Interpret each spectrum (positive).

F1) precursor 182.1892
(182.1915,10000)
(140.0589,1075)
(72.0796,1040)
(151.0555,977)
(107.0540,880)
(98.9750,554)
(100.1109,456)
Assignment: Best ion formula, uncertain: C12H24N+. This scan alone may not settle the call. RT = 324 s Collision energy 15.

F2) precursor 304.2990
(304.2985,10000) <C21H38N+ precursor>
(212.2357,3643) <C14H30N+ (C7H8 lost)>
(91.0537,2461) <C7H7+>
(213.2422,1012)
(92.0570,369)
(213.2360,354)
(58.0636,265) <C3H8N+>
(248.9888,181)
Assignment: [M]+ of C21H38N: Benzododecinium, CCCCCCCCCCCC[N+](C)(C)Cc1ccccc1, or an isomer much like it. This scan alone may not settle the call. Estimated probability 0.91. RT = 321 s Collision energy 15.
Possible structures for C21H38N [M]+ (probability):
- Benzododecinium, CCCCCCCCCCCC[N+](C)(C)Cc1ccccc1 (91%)
- none of these (9%)

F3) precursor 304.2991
(304.2989,10000) <C21H38N+ precursor>
(212.2362,6353) <C14H30N+ (C7H8 lost)>
(91.0535,2258) <C7H7+>
(92.0569,444)
(213.2430,434)
(213.2380,339)
(278.1063,258)
Assignment: Tentatively Benzododecinium, CCCCCCCCCCCC[N+](C)(C)Cc1ccccc1 or a related isomer (C21H38N, [M]+). Estimated probability 0.51. RT = 319 s Collision energy 15.
Possible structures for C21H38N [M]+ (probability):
- Benzododecinium, CCCCCCCCCCCC[N+](C)(C)Cc1ccccc1 (51%)
- none of these (49%)

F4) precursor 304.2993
(304.2997,10000) <C21H38N+ precursor>
(212.2361,8042) <C14H30N+ (C7H8 lost)>
(91.0534,2025) <C7H7+>
(289.2245,664)
(213.2350,509)
(244.0980,467)
Assignment: [M]+ of C21H38N: Benzododecinium, CCCCCCCCCCCC[N+](C)(C)Cc1ccccc1, or an isomer much like it. This scan alone may not settle the call. Estimated probability 0.91. RT = 322 s Collision energy 15.
Possible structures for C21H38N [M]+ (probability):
- Benzododecinium, CCCCCCCCCCCC[N+](C)(C)Cc1ccccc1 (91%)
- none of these (9%)

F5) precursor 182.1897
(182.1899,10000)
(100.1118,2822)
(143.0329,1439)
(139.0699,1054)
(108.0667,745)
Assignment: Best ion formula, uncertain: C12H24N+. RT = 314 s Collision energy 15.

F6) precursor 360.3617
(360.3616,10000) <C25H46N+ precursor>
(268.2999,3298) <C18H38N+ (C7H8 lost)>
(91.0533,1630) <C7H7+>
(269.3027,953)
(92.0556,267)
Assignment: Likely Cetalkonium, CCCCCCCCCCCCCCCC[N+](C)(C)Cc1ccccc1 or a close isomer (C25H46N, [M]+). This scan alone may not settle the call. Estimated probability 0.77. RT = 318 s Collision energy 15.
Possible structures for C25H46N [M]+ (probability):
- Cetalkonium, CCCCCCCCCCCCCCCC[N+](C)(C)Cc1ccccc1 (77%)
- none of these (23%)

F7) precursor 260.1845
(85.0271,10000) <C4H5O2+ (C9H21NO2 lost)>
(260.1825,3586) <C13H26NO4+ precursor>
(245.1168,2913)
(89.0382,2489) <C7H5+ (C6H21NO4 lost)>
(87.0318,2363)
(144.1028,1646) <C7H14NO2+ (C6H12O2 lost)>
(244.1705,1646)
(184.1105,1266)
(163.1146,1182)
(178.0328,1097)
(115.0865,717)
(160.0285,633)
Assignment: Best ion formula, uncertain: C13H26NO4+. Estimated probability 0.55. RT = 319 s Collision energy 15.

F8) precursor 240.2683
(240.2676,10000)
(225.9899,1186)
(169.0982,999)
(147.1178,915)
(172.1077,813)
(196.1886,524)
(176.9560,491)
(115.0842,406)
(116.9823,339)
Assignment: The ion is C16H34N+. Possibly formed in the source. RT = 320 s Collision energy 15.

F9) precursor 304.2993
(304.2975,10000) <C21H38N+ precursor>
(212.2359,7852) <C14H30N+ (C7H8 lost)>
(91.0532,3784) <C7H7+>
(213.2407,807)
(267.7163,740)
(92.0580,325)
Assignment: [M]+ of C21H38N: Benzododecinium, CCCCCCCCCCCC[N+](C)(C)Cc1ccccc1, or an isomer much like it. This scan alone may not settle the call. Estimated probability 0.91. RT = 315 s Collision energy 15.
Possible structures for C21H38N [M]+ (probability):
- Benzododecinium, CCCCCCCCCCCC[N+](C)(C)Cc1ccccc1 (91%)
- none of these (9%)

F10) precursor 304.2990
(304.2993,10000) <C21H38N+ precursor>
(212.2371,4573) <C14H30N+ (C7H8 lost)>
(91.0536,3115) <C7H7+>
(213.2380,615)
(248.8007,403)
(121.1017,294) <C9H13+ (C12H25N lost)>
(251.1140,283)
(136.0510,272)
(253.7916,272)
(230.2494,261)
(65.0385,245) <C5H5+>
Assignment: [M]+ of C21H38N: Benzododecinium, CCCCCCCCCCCC[N+](C)(C)Cc1ccccc1, or an isomer much like it. This scan alone may not settle the call. Estimated probability 0.91. RT = 320 s Collision energy 15.
Possible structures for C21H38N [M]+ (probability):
- Benzododecinium, CCCCCCCCCCCC[N+](C)(C)Cc1ccccc1 (91%)
- none of these (9%)

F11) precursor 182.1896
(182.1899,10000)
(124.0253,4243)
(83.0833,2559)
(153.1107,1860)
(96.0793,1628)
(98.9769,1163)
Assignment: Best ion formula, uncertain: C12H24N+. This scan alone may not settle the call. RT = 322 s Collision energy 15.

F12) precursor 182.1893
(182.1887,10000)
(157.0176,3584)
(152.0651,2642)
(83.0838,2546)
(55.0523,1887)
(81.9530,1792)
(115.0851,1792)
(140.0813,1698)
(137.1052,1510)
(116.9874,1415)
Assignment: Best ion formula, uncertain: C12H24N+. RT = 318 s Collision energy 15.

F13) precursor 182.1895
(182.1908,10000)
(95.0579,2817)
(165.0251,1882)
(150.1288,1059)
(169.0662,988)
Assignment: Best ion formula, uncertain: C12H24N+. This scan alone may not settle the call. RT = 320 s Collision energy 15.

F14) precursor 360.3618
(360.3618,10000) <C25H46N+ precursor>
(268.2989,4197) <C18H38N+ (C7H8 lost)>
(91.0536,1588) <C7H7+>
(269.3025,980)
Assignment: Likely Cetalkonium, CCCCCCCCCCCCCCCC[N+](C)(C)Cc1ccccc1 or a close isomer (C25H46N, [M]+). This scan alone may not settle the call. Estimated probability 0.77. RT = 320 s Collision energy 15.
Possible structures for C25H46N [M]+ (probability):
- Cetalkonium, CCCCCCCCCCCCCCCC[N+](C)(C)Cc1ccccc1 (77%)
- none of these (23%)

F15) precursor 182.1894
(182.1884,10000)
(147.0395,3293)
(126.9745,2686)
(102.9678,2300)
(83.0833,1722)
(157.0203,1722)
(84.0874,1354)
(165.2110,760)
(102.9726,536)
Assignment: The ion is C12H24N+. This scan alone may not settle the call. Much of the strong signal is not assigned to this ion. RT = 315 s Collision energy 15.

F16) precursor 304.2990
(304.2990,10000) <C21H38N+ precursor>
(212.2364,7090) <C14H30N+ (C7H8 lost)>
(91.0535,3640) <C7H7+>
(213.2386,644)
(92.0560,615)
(58.0641,523) <C3H8N+>
(230.2465,391)
(245.1221,322)
Assignment: [M]+ of C21H38N: Benzododecinium, CCCCCCCCCCCC[N+](C)(C)Cc1ccccc1, or an isomer much like it. This scan alone may not settle the call. Estimated probability 0.91. RT = 324 s Collision energy 15.
Possible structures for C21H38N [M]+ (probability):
- Benzododecinium, CCCCCCCCCCCC[N+](C)(C)Cc1ccccc1 (91%)
- none of these (9%)

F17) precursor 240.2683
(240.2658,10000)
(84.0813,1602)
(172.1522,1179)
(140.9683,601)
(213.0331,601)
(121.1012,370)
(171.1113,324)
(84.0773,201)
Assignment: The ion is C16H34N+. Possibly formed in the source. RT = 321 s Collision energy 15.

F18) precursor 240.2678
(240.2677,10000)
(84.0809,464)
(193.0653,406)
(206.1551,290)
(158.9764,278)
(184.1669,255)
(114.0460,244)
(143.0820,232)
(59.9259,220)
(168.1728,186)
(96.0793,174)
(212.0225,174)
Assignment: The ion is C16H34N+. Possibly formed in the source. RT = 324 s Collision energy 15.

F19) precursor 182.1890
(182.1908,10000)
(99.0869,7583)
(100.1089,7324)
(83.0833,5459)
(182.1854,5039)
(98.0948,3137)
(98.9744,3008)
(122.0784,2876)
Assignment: Best ion formula, uncertain: C12H24N+. RT = 312 s Collision energy 15.

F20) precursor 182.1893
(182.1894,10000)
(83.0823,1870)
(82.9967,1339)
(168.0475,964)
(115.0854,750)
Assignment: Best ion formula, uncertain: C12H24N+. This scan alone may not settle the call. RT = 319 s Collision energy 15.

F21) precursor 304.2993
(304.2993,10000) <C21H38N+ precursor>
(212.2364,5547) <C14H30N+ (C7H8 lost)>
(91.0535,2920) <C7H7+>
(213.2403,678)
(227.1286,374)
(92.0581,284)
Assignment: [M]+ of C21H38N: Benzododecinium, CCCCCCCCCCCC[N+](C)(C)Cc1ccccc1, or an isomer much like it. Likely class: Benzene and substituted derivatives. This scan alone may not settle the call. Estimated probability 0.91. RT = 313 s Collision energy 15.
Possible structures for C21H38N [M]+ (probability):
- Benzododecinium, CCCCCCCCCCCC[N+](C)(C)Cc1ccccc1 (91%)
- none of these (9%)

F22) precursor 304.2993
(304.2993,10000) <C21H38N+ precursor>
(212.2372,4348) <C14H30N+ (C7H8 lost)>
(91.0534,2815) <C7H7+>
(212.0399,290)
(299.1898,206)
(214.2418,180)
Assignment: [M]+ of C21H38N: Benzododecinium, CCCCCCCCCCCC[N+](C)(C)Cc1ccccc1, or an isomer much like it. Likely class: Benzene and substituted derivatives. This scan alone may not settle the call. Estimated probability 0.91. RT = 323 s Collision energy 15.
Possible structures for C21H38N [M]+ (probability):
- Benzododecinium, CCCCCCCCCCCC[N+](C)(C)Cc1ccccc1 (91%)
- none of these (9%)

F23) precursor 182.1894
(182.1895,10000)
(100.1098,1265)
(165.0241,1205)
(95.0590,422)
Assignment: Best ion formula, uncertain: C12H24N+. This scan alone may not settle the call. RT = 316 s Collision energy 15.

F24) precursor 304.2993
(304.2996,10000) <C21H38N+ precursor>
(212.2366,7104) <C14H30N+ (C7H8 lost)>
(91.0529,2634) <C7H7+>
(213.2393,1260)
(112.1110,333) <C7H14N+ (C14H24 lost)>
Assignment: Tentatively Benzododecinium, CCCCCCCCCCCC[N+](C)(C)Cc1ccccc1 or a related isomer (C21H38N, [M]+). Estimated probability 0.53. RT = 315 s Collision energy 15.
Possible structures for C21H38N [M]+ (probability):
- Benzododecinium, CCCCCCCCCCCC[N+](C)(C)Cc1ccccc1 (53%)
- none of these (47%)

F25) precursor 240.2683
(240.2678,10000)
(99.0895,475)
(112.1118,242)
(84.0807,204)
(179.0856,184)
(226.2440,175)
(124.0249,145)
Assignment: The ion is C16H34N+. Possibly formed in the source. RT = 323 s Collision energy 15.

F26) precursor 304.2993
(304.2990,10000) <C21H38N+ precursor>
(212.2370,6333) <C14H30N+ (C7H8 lost)>
(91.0538,5049) <C7H7+>
(213.2374,738)
(92.0567,590)
(142.0229,408)
(214.2450,395)
(291.1037,344)
(236.0822,305)
(246.9941,266)
Assignment: [M]+ of C21H38N: Benzododecinium, CCCCCCCCCCCC[N+](C)(C)Cc1ccccc1, or an isomer much like it. Likely class: Benzene and substituted derivatives. This scan alone may not settle the call. Estimated probability 0.91. RT = 314 s Collision energy 15.
Possible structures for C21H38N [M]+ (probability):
- Benzododecinium, CCCCCCCCCCCC[N+](C)(C)Cc1ccccc1 (91%)
- none of these (9%)

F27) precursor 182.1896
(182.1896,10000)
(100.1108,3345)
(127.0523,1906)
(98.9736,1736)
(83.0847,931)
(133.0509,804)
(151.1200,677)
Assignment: Best ion formula, uncertain: C12H24N+. RT = 323 s Collision energy 15.

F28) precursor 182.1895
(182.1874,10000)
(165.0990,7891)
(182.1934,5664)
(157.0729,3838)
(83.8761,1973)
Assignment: Best ion formula, uncertain: C12H24N+. This scan alone may not settle the call. RT = 321 s Collision energy 15.

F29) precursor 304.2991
(304.2980,10000) <C21H38N+ precursor>
(212.2373,4822) <C14H30N+ (C7H8 lost)>
(91.0533,4285) <C7H7+>
(213.2372,681)
(92.0577,370)
(281.7543,316)
Assignment: [M]+ of C21H38N: Benzododecinium, CCCCCCCCCCCC[N+](C)(C)Cc1ccccc1, or an isomer much like it. This scan alone may not settle the call. Estimated probability 0.91. RT = 318 s Collision energy 15.
Possible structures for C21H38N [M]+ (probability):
- Benzododecinium, CCCCCCCCCCCC[N+](C)(C)Cc1ccccc1 (91%)
- none of these (9%)

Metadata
Instrument: Waters SYNAPT G2-S
